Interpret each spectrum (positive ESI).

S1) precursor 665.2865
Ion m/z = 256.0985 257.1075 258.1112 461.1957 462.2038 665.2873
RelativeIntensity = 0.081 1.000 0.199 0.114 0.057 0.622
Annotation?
Tentative composition C40H37N6O4+. Confidence 0.58. It comes off at 4.4 min.
Chance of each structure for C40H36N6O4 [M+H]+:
  Asperazine, O=C1NC(Cc2c[nH]c3c(C45CC6C(=O)NC(Cc7ccccc7)C(=O)N6C4Nc4ccccc45)cccc23)C(=O)NC1Cc1ccccc1: 0.16
  Luchunazine D, O=C1NC(Cc2c(-c3cccc4c(CC5NC(=O)C(Cc6ccccc6)NC5=O)c[nH]c34)[nH]c3ccccc23)C(=O)NC1Cc1ccccc1: 0.14
  O=C1NC(Cc2c[nH]c3c(-n4cc(CC5NC(=O)C(Cc6ccccc6)NC5=O)c5ccccc54)cccc23)C(=O)NC1Cc1ccccc1 (in silico): 0.03
  not listed: 0.67
Assigned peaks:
  257.1075: C18H13N2+
  461.1957: C29H25N4O2+
  462.2038: C31H28NO3+
  665.2873: precursor

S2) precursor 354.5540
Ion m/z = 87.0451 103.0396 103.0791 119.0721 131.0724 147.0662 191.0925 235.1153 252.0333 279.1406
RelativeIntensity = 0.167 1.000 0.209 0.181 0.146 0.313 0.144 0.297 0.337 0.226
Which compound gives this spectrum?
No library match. Formula: undetermined. Small ions: 103.0396 C4H7O3+. It comes off at 2.7 min.

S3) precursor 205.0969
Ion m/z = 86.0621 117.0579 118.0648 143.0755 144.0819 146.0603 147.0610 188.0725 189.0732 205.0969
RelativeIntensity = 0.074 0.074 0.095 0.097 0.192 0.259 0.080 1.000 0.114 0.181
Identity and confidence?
Ion formula C11H13N2O2+; adduct and structure open. This scan alone may not settle the call. It comes off at 2.3 min.

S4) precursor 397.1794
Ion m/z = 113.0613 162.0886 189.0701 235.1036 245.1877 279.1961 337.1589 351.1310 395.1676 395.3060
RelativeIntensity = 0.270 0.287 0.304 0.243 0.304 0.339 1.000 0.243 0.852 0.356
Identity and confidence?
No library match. Formula: undetermined. Losses from the precursor: C2H4O2 to 337.1589. It comes off at 4.7 min.

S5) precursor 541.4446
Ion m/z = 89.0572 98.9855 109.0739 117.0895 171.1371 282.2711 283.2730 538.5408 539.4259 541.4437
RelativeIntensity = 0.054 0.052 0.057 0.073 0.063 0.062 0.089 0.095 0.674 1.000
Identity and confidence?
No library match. Formula: undetermined. It comes off at 8.9 min.

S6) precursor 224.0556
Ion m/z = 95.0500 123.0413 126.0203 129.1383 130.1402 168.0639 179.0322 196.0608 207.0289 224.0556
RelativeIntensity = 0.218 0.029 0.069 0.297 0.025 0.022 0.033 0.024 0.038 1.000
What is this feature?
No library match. Formula: undetermined. Losses from the precursor: NH3 to 207.0289. Small ions: 95.0500 C6H7O+. It comes off at 2.6 min.

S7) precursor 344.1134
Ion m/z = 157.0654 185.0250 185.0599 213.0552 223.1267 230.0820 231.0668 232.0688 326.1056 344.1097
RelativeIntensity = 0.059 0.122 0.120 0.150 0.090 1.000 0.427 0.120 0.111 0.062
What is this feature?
Tentative composition C18H18NO6+. This scan alone may not settle the call. Confidence 0.55. It comes off at 4.3 min.
Assigned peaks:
  157.0654: C11H9O+
  185.0599: C12H9O2+
  213.0552: C13H9O3+
  230.0820: C13H12NO3+
  231.0668: C16H9NO+•
  344.1097: precursor

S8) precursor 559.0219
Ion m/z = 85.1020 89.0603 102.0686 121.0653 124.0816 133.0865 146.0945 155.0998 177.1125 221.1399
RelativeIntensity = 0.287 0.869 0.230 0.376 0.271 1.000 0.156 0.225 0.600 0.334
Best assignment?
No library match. Formula: undetermined. Small ions: 121.0653 C8H9O+, 89.0603 C4H9O2+, 85.1020 C6H13+. It comes off at 6.3 min.

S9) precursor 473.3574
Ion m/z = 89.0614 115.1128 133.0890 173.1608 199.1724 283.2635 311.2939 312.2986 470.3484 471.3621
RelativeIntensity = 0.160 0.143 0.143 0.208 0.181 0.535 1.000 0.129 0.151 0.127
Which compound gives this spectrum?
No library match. Formula: undetermined. It comes off at 7.9 min.

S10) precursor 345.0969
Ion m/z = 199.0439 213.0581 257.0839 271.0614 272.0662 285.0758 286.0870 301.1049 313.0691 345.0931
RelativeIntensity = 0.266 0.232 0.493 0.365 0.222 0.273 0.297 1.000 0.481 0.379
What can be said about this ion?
[M+H]+ of C18H16O7; best candidate, uncertain: Trypacidin, COC(=O)C1=CC(=O)C=C(OC)C12Oc1cc(C)cc(OC)c1C2=O. It comes off at 4.6 min.

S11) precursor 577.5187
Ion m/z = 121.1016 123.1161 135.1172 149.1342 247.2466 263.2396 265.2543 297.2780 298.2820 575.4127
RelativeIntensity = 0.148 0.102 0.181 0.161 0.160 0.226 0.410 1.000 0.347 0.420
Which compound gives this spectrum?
Tentative composition C37H69O4+. The call may need more than this one scan. It comes off at 9.4 min.

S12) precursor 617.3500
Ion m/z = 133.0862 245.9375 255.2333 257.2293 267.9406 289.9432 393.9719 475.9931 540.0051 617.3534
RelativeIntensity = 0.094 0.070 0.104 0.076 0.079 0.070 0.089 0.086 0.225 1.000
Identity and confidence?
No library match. Formula: undetermined. It comes off at 6.8 min.

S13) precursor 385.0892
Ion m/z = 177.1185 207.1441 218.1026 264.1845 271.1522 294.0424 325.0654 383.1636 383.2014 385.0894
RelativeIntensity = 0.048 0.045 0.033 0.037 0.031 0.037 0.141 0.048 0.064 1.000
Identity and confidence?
Tentative composition C18H18NaO8+. It comes off at 4.6 min.

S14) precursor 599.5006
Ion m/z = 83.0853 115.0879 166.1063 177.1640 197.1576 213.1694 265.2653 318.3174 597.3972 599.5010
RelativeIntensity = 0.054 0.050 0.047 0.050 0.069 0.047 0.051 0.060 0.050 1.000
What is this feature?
Ion formula C37H68NaO4+; adduct and structure open. Another ion of the same compound would help confirm this. It comes off at 9.5 min.

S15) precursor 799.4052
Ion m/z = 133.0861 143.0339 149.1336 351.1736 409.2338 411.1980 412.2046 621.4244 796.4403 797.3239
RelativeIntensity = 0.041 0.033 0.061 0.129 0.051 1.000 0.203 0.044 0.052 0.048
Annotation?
Ion C38H64NaO16+, likely [2M+Na]+ of C19H32O8; structure open. Another ion of the same compound would help confirm this. Confidence 0.78. It comes off at 5.4 min.
Assigned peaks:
  351.1736: C26H23O+

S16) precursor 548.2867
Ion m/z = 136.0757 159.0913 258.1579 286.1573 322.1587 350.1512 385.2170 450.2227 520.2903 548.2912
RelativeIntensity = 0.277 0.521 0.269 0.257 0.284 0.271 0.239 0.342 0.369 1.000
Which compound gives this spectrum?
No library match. Formula: undetermined. Losses from the precursor: CO to 520.2903. Small ions: 159.0913 C10H11N2+, 136.0757 C8H10NO+. It comes off at 4.8 min.

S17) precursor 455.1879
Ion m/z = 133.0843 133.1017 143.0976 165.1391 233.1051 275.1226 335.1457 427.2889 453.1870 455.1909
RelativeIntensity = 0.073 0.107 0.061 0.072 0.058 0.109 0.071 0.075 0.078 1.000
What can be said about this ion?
Tentative composition C20H32NaO10+. Another ion of the same compound would help confirm this. It comes off at 4.5 min.

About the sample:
Organism: Homo sapiens
Mass spectrometer: maXis
Preparation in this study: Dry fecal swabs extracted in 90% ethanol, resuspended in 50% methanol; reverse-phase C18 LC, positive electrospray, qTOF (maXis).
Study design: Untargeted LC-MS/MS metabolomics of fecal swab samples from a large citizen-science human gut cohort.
Clinical group: healthy
Extract: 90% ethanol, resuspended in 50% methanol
Material: feces
Dataset: AmericanGut3K dataset
